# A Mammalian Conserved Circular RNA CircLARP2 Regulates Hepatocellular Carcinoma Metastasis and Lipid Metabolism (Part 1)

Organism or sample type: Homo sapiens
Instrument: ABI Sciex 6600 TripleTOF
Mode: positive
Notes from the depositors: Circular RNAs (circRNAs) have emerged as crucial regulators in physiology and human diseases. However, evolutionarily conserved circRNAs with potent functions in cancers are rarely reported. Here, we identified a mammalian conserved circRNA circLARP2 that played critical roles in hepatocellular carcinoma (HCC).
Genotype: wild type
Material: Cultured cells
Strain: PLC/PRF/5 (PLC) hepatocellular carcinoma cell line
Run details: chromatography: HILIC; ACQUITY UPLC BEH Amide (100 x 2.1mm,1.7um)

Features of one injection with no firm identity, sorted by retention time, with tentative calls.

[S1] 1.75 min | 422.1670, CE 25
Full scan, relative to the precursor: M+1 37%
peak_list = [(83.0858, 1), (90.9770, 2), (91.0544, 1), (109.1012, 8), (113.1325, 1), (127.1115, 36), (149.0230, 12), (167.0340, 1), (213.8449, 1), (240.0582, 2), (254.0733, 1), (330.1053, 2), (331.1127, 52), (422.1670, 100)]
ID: Ranked ion formulas (unconfirmed): C16H29N3O8P+ (score 0.11, explains 89%). By mass alone: 149.0230 C8H5O3+, 127.1115 C8H15O+, 109.1012 C8H13+.

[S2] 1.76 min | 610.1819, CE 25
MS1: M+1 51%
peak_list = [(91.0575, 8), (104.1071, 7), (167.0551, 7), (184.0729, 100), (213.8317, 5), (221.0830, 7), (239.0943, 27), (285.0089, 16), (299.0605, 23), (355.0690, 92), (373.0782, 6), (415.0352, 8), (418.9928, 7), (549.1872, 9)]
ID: Likely siloxane background ion. (p = 0.95)

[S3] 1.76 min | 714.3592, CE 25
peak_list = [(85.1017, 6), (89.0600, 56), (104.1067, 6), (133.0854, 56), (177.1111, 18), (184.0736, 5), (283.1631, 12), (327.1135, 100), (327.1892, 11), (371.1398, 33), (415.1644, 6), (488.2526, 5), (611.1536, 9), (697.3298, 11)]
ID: By mass alone: 104.1067 C5H14NO+, 89.0600 C4H9O2+, 85.1017 C6H13+.

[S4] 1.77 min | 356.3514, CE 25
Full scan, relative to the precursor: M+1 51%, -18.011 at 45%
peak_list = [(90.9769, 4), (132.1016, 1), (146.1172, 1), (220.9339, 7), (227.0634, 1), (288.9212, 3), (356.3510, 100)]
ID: Ion formula C22H46NO2+; adduct and structure open. Another ion of the same compound would help confirm this.

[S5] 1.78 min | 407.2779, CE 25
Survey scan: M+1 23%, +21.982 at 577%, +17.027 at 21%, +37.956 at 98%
peak_list = [(111.1169, 10, "C8H15+"), (113.1325, 2), (129.1271, 7, "C8H17O+"), (149.0229, 100, "C8H5O3+"), (167.0334, 15, "C8H7O4+")]
ID: C24H39O5+; most likely C24H38O5 as [M+H]+. No structure assigned. Class: Benzene and substituted derivatives. (p = 0.99).
Ranked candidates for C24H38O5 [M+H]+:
CCCCC(CC)COC(=O)c1ccccc1C(=O)OCC(CC)CC(O)CC: 0.05
CCCCCCCCOC(=O)c1ccccc1C(=O)OCCCCCCCCO (in silico): 0.05
something else: 0.90

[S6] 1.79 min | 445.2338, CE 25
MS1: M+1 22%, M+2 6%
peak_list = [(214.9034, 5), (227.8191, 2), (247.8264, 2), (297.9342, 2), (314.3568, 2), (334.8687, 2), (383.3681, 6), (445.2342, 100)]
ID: Ion formula C24H38KO5+; adduct and structure open. Another ion of the same compound would help confirm this.

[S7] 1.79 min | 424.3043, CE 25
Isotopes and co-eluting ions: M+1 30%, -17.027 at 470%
peak_list = [(90.9769, 5), (111.1168, 13, "C8H15+"), (113.1325, 4), (129.1272, 12, "C8H17O+"), (149.0230, 100, "C8H5O3+"), (167.0336, 29, "C8H7O4+"), (220.9341, 8), (252.2678, 8, "C17H34N+"), (270.2788, 4), (279.1587, 2), (288.9216, 6), (292.2734, 8), (333.1117, 3), (406.2702, 3)]
ID: C24H42NO5+; most likely C24H38O5 as [M+NH4]+. No structure assigned. (p = 0.75)

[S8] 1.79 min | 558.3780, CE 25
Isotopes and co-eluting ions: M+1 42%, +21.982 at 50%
peak_list = [(89.0600, 70), (90.9767, 15), (104.1070, 19, "C5H14NO+"), (133.0861, 60), (133.1009, 58, "C10H13+"), (134.0893, 26), (135.0913, 12), (171.1016, 12, "C9H15O3+"), (177.1113, 20), (184.0726, 22, "C9H12O4+•"), (189.1113, 15, "C9H17O4+"), (372.2304, 12, "C23H32O4+•"), (373.2298, 24), (429.2595, 100)]
ID: Ion formula C33H52NO6+; adduct and structure open. This scan alone may not settle the call. (p = 0.98)
